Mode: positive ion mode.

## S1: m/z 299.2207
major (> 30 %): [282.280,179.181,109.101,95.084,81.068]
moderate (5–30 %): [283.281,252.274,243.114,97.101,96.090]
Ion formula C17H31O4+; adduct and structure open. This scan alone may not settle the call. RT = 300 s

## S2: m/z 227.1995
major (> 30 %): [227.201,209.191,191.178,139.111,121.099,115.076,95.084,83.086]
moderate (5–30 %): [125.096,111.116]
Mass differences fit 2 H2O to 191.178. Fragments with one fitting formula: 139.111 C9H15O+, 125.096 C8H13O+, 111.116 C8H15+. RT = 322 s

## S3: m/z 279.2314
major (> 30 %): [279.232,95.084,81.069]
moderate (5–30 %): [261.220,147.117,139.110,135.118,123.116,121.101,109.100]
Ion formula C18H31O2+; adduct and structure open. This scan alone may not settle the call. (p = 0.98). RT = 311 s.
Peaks: 81.069 C6H9+ (loss of C12H22O2); 95.084 C7H11+ (loss of C11H20O2); 109.100 C8H13+ (loss of C10H18O2); 121.101 C9H13+ (loss of C9H18O2); 123.116 C9H15+ (loss of C9H16O2); 261.220 C18H29O+ (loss of H2O); 279.232 precursor

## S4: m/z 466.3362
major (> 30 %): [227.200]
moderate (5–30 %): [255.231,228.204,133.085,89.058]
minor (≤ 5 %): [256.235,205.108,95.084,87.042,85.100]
[M+NH4]+ of C23H44O8; a weak lead is CCCCCCCCCCCC(=O)OCCOCCOCCOCCOCCC(=O)O or something close to it. (p = 0.62). RT = 341 s.
Peaks: 133.085 C6H13O3+; 227.200 C14H27O2+
Possible structures for C23H44O8 [M+NH4]+ (probability): 62% CCCCCCCCCCCC(=O)OCCOCCOCCOCCOCCC(=O)O; 14% CCCCCCCCCCCC(=O)OCCOCCOCCOCCOCC(=O)OC; 24% other

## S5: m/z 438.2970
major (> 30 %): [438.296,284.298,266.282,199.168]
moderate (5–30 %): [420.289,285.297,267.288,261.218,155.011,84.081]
Tentatively the lipid LPE O-16:1 (C21H44NO6P, [M+H]+). (p = 0.54). RT = 297 s.
Peaks: 84.081 C5H10N+; 199.168 C12H23O2+; 261.218 C18H29O+ (loss of C3H16NO5P); 266.282 C18H36N+ (loss of C3H9O6P); 438.296 precursor

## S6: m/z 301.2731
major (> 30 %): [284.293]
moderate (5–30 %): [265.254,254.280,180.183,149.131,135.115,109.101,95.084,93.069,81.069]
Tentative composition C18H37O3+. Much of the strong signal is not assigned to this ion. RT = 321 s

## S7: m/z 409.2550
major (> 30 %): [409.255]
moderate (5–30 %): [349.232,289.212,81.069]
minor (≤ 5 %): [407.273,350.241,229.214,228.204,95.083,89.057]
Tentative composition C21H38NaO6+. (p = 0.80). RT = 342 s.
Peaks: 81.069 C6H9+; 289.212 C17H30NaO2+ (loss of C4H8O4); 349.232 C19H34NaO4+ (loss of C2H4O2); 409.255 precursor

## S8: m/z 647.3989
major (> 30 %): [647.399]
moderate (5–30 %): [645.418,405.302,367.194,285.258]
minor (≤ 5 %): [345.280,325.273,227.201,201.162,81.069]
Tentative composition C33H59O12+. RT = 334 s

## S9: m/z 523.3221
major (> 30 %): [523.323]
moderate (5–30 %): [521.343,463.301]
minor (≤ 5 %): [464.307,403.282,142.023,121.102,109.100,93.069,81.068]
Tentative composition C27H48NaO8+. This scan alone may not settle the call. (p = 0.81). RT = 369 s.
Peaks: 93.069 C7H9+; 109.100 C8H13+; 403.282 C25H39O4+ (loss of C2H9NaO4); 523.323 precursor
Possible structures for C27H48O8 [M+Na]+ (probability): 28% 2,3-diacetyloxypropyl 12-acetyloxyoctadecanoate, CCCCCCC(CCCCCCCCCCC(=O)OCC(COC(C)=O)OC(C)=O)OC(C)=O; 3% CCCCCCCC(CCCCCCCCCC(=O)OCC(COC(C)=O)OC(C)=O)OC(C)=O; 69% other

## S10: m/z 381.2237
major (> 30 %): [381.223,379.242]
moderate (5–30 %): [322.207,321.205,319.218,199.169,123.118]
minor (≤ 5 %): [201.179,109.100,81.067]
Ion formula C19H34NaO6+; adduct and structure open. This scan alone may not settle the call. RT = 297 s

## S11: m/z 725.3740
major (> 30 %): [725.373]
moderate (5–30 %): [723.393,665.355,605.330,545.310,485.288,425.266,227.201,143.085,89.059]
Mass differences fit C6H12O6 to 545.310. Fragments with one fitting formula: 143.085 C11H11+, 89.059 C4H9O2+. RT = 323 s

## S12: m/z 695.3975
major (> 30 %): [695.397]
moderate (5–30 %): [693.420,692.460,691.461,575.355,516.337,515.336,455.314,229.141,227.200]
No annotation. RT = 367 s

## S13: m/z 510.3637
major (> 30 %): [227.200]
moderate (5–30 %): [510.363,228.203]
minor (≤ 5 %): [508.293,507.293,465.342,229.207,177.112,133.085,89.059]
Tentative composition C25H52NO9+. This ion alone may not settle the call. RT = 338 s

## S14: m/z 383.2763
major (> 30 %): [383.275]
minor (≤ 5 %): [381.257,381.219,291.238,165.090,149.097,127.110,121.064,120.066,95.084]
No confident match or formula. RT = 358 s

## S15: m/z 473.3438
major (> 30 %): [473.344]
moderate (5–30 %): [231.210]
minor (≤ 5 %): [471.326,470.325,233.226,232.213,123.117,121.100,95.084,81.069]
Ion C24H50NaO7+, likely [M+Na]+ of C24H50O7; structure open. This ion alone may not settle the call. (p = 0.78). RT = 327 s.
Peaks: 81.069 C6H9+; 95.084 C7H11+; 121.100 C9H13+; 123.117 C9H15+; 231.210 C17H27+; 233.226 C17H29+; 473.344 precursor

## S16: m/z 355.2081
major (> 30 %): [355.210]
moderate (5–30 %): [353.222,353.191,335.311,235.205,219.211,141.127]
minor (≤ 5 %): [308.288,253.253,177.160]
Fragments with one fitting formula: 141.127 C9H17O+. RT = 300 s

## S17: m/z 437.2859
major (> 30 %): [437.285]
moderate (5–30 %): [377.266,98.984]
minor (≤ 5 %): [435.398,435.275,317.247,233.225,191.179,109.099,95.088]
Tentative composition C23H42NaO6+. This scan alone may not settle the call. (p = 0.79). RT = 368 s.
Peaks: 191.179 C14H23+; 233.225 C17H29+; 377.266 C23H37O4+ (loss of H5NaO2); 437.285 precursor

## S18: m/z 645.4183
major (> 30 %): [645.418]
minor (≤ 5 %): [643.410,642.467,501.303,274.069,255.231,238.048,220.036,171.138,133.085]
Ion formula C32H62NaO11+; adduct and structure open. This ion alone may not settle the call. RT = 362 s

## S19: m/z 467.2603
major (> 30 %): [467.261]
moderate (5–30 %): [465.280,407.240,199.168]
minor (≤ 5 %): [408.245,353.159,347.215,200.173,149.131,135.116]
Ion C23H40NaO8+, likely [M+Na]+ of C23H40O8; structure open. (p = 0.86). RT = 293 s.
Peaks: 135.116 C10H15+; 149.131 C11H17+; 199.168 C12H23O2+; 467.261 precursor

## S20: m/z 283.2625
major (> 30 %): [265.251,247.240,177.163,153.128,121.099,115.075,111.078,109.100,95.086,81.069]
Ion formula C18H35O2+; adduct and structure open. RT = 315 s

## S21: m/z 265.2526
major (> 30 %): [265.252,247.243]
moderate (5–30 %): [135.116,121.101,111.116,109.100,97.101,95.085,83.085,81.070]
Ion formula C18H33O+; adduct and structure open. Class: Fatty Acyls. (p = 1.00). RT = 318 s.
Peaks: 81.070 C6H9+ (loss of C12H24O); 83.085 C6H11+ (loss of C12H22O); 95.085 C7H11+ (loss of C11H22O); 97.101 C7H13+ (loss of C11H20O); 109.100 C8H13+ (loss of C10H20O); 111.116 C8H15+ (loss of C10H18O); 121.101 C9H13+ (loss of C9H20O); 135.116 C10H15+ (loss of C8H18O); 265.252 precursor

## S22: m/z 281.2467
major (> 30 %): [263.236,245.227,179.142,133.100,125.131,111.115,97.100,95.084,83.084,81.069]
Ion C18H33O2+, likely [M+H]+ of C18H32O2; structure open. RT = 294 s

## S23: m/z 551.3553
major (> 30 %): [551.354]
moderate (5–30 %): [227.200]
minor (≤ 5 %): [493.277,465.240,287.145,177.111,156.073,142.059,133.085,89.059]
Fragments with one fitting formula: 142.059 C5H8N3O2+, 133.085 C6H13O3+, 89.059 C4H9O2+. RT = 316 s

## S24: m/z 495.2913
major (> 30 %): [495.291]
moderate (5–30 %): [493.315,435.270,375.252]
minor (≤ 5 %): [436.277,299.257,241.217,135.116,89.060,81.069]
Tentative composition C25H44NaO8+. (p = 0.53). RT = 330 s.
Peaks: 81.069 C6H9+; 89.060 C4H9O2+; 135.116 C10H15+; 299.257 C18H35O3+ (loss of C7H9NaO5); 375.252 C23H35O4+ (loss of C2H9NaO4); 435.270 C23H40NaO6+ (loss of C2H4O2); 495.291 precursor

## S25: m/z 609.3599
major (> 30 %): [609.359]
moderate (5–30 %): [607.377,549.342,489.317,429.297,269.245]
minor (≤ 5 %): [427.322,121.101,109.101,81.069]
Fragments with one fitting formula: 121.101 C9H13+, 109.101 C8H13+, 81.069 C6H9+. RT = 366 s

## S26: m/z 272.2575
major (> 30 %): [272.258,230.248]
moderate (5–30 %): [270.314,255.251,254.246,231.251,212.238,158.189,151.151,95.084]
Mass differences fit H2O to 254.246. Fragments with one fitting formula: 158.189 C10H24N+. RT = 291 s

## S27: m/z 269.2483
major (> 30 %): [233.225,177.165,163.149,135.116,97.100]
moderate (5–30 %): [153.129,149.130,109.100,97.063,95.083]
Tentative composition C17H33O2+. Much of the strong signal is not assigned to this ion. RT = 298 s

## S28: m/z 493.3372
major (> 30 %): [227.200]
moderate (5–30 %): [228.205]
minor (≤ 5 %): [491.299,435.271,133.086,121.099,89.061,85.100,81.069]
Tentative composition C25H49O9+. (p = 0.89). RT = 338 s.
Peaks: 227.200 C14H27O2+

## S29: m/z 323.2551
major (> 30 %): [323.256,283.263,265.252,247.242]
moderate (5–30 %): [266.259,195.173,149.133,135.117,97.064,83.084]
Fragments with one fitting formula: 97.064 C6H9O+. RT = 321 s

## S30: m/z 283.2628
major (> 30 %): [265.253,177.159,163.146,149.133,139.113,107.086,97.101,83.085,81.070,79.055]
Ion formula C18H35O2+; adduct and structure open. RT = 361 s

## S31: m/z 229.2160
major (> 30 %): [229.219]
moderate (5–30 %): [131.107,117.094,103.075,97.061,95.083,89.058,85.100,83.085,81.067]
Ranked ion formulas (unconfirmed): C14H29O2+, score 0.60. The first would be C14H28O2 as [M+H]+. If C14H29O2+: main product ions: 103.075 C5H11O2+, 85.100 C6H13+, 83.085 C6H11+. RT = 357 s

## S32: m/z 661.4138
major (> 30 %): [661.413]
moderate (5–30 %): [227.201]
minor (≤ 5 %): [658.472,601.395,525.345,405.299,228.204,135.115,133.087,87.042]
Unknown. RT = 337 s

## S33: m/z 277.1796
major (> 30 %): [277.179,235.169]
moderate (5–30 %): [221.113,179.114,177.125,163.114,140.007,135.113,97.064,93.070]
Tentative composition C17H25O3+. RT = 291 s

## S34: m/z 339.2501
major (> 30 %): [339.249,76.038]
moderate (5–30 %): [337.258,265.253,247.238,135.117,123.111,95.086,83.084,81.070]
Ion formula C18H36NaO4+; adduct and structure open. This ion alone may not settle the call. RT = 359 s

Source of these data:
Organism: Homo sapiens
Mass spectrometer: maXis
Study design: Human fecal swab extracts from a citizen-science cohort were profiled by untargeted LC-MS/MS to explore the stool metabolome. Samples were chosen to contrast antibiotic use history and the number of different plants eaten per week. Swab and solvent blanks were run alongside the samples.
Extract: 90% ethanol
Material: feces (swab extract)
Title: AMG 500 09202016
Tags: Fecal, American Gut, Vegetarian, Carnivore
